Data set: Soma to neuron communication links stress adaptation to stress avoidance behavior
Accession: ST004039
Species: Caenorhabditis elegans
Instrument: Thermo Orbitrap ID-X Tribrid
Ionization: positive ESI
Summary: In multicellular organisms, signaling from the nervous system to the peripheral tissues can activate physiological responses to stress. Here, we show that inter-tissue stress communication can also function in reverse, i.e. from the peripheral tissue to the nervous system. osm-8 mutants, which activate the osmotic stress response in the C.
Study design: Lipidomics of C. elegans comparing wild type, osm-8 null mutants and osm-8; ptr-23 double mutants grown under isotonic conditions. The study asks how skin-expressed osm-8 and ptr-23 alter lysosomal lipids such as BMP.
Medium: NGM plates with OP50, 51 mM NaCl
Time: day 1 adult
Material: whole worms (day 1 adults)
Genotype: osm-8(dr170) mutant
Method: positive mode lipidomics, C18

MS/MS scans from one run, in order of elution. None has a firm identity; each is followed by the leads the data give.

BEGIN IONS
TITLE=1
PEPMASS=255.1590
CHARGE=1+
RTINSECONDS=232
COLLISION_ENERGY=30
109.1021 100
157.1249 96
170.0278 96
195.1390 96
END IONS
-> Best ion formula, uncertain: C14H23O4+. This scan alone may not settle the call. The spectrum may be mixed.

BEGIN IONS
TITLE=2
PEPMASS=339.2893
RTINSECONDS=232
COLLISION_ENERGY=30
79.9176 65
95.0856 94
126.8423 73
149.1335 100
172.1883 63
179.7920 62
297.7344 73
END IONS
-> Ion formula C21H39O3+; adduct and structure open. This scan alone may not settle the call. Some main peaks are unassigned, so the spectrum may be mixed. The spectrum may be mixed.

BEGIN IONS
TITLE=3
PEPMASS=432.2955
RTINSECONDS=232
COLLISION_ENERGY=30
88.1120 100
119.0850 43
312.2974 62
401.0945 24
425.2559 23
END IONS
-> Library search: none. Formula: undetermined. Fragments with one fitting formula: 119.0850 C9H11+, 88.1120 C5H14N+. The spectrum may be mixed.

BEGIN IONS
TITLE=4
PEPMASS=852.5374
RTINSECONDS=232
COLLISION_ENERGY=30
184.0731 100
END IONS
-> Best ion formula, uncertain: C46H79NO11P+. Likely class: Glycerophospholipids.
Annotated peaks: 184.0731 C5H15NO4P+

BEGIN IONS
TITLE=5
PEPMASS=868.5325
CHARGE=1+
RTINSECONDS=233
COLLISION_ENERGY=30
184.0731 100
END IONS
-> Best ion formula, uncertain: C46H79NO12P+.
Annotated peaks: 184.0731 C5H15NO4P+

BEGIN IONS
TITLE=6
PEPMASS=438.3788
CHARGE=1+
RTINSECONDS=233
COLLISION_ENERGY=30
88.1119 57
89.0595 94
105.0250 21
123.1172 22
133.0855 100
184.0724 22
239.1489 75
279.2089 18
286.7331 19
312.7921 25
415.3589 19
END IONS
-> Best ion formula, uncertain: C23H52NO6+. The spectrum may be mixed.
Annotated peaks: 123.1172 C9H15+ | 239.1489 C10H23O6+ (loss of C13H29N)

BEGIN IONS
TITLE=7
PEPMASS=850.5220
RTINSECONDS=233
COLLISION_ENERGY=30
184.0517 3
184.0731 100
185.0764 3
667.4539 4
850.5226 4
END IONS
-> Best ion formula, uncertain: C46H77NO11P+.
Annotated peaks: 184.0731 C5H15NO4P+ | 850.5226 precursor

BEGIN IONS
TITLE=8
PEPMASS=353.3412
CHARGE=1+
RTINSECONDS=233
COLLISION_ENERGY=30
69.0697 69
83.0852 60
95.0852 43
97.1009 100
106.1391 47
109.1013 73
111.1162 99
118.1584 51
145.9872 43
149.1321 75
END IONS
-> C23H45O2+; most likely C23H44O2 as [M+H]+. No structure assigned.
Annotated peaks: 69.0697 C5H9+ | 83.0852 C6H11+ | 95.0852 C7H11+ | 97.1009 C7H13+ | 109.1013 C8H13+ | 111.1162 C8H15+ | 149.1321 C11H17+

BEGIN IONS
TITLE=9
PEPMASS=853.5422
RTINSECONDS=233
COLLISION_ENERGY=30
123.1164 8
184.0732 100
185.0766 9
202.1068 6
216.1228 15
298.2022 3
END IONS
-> Best ion formula, uncertain: C46H79NO11P+. Likely class: Glycerophospholipids. The selected precursor is its M+1 isotope peak.

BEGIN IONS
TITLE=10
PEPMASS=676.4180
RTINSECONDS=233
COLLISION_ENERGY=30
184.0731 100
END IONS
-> Probably PC 26:3;O2, C34H62NO10P, as [M+H]+. The spectrum may be mixed.
Annotated peaks: 184.0731 C5H15NO4P+

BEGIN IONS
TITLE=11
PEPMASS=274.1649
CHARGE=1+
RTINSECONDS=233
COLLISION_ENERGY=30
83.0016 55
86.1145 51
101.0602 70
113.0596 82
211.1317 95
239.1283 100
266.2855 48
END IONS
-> Best ion formula, uncertain: C13H24NO5+.
Annotated peaks: 101.0602 C5H9O2+ (loss of C8H15NO3) | 113.0596 C6H9O2+ (loss of C7H15NO3) | 211.1317 C12H19O3+ (loss of CH5NO2) | 239.1283 C13H19O4+ (loss of H2O + NH3)

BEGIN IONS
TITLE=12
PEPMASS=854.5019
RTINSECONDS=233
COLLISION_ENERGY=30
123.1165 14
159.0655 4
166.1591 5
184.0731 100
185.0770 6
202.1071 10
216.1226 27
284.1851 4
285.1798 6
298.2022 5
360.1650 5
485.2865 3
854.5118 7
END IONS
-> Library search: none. Formula: undetermined. Fragments with one fitting formula: 166.1591 C11H20N+, 123.1165 C9H15+. The spectrum may be mixed.

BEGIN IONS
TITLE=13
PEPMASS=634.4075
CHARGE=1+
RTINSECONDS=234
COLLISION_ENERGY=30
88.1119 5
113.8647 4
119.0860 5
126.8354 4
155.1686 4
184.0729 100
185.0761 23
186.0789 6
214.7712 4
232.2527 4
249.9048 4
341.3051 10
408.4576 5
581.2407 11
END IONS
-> Tentatively the lipid PS 26:0 (C32H62NO10P, [M+H-H2O]+).
Annotated peaks: 88.1119 C5H14N+ | 119.0860 C9H11+ | 184.0729 C5H15NO4P+ | 341.3051 C21H41O3+

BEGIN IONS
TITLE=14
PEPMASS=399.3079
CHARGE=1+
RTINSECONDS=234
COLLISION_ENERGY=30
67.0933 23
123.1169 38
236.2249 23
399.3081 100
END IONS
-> Best ion formula, uncertain: C21H44NaO5+. Another ion of the same compound would help confirm this. The spectrum may be mixed.

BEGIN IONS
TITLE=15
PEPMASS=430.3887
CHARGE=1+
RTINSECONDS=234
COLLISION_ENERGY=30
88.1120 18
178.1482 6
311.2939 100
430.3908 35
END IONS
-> Best ion formula, uncertain: C25H52NO4+. This scan alone may not settle the call. The spectrum may be mixed.
Annotated peaks: 88.1120 C5H14N+ | 311.2939 C20H39O2+ (loss of C5H13NO2) | 430.3908 precursor

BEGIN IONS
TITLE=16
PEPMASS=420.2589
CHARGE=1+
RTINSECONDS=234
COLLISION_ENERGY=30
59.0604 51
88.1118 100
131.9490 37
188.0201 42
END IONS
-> Best ion formula, uncertain: C20H38NO8+. This scan alone may not settle the call.

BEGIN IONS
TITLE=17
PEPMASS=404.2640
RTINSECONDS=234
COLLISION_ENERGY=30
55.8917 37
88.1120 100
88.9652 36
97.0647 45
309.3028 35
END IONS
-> Best ion formula, uncertain: C20H38NO7+. This scan alone may not settle the call. The spectrum may be mixed.
Annotated peaks: 88.1120 C5H14N+ | 97.0647 C6H9O+

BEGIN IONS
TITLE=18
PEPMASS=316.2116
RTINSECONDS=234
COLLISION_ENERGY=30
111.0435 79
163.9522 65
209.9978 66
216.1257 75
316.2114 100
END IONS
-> Best ion formula, uncertain: C16H30NO5+. Some main peaks are unassigned, so the spectrum may be mixed. The spectrum may be mixed.

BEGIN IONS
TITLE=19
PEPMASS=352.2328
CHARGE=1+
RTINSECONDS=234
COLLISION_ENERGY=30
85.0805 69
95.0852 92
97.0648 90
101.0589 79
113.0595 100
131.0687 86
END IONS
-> C16H34NO7+; most likely C16H30O7 as [M+NH4]+. No structure assigned. The spectrum may be mixed.
Annotated peaks: 95.0852 C7H11+ | 97.0648 C6H9O+ | 101.0589 C5H9O2+ | 113.0595 C6H9O2+
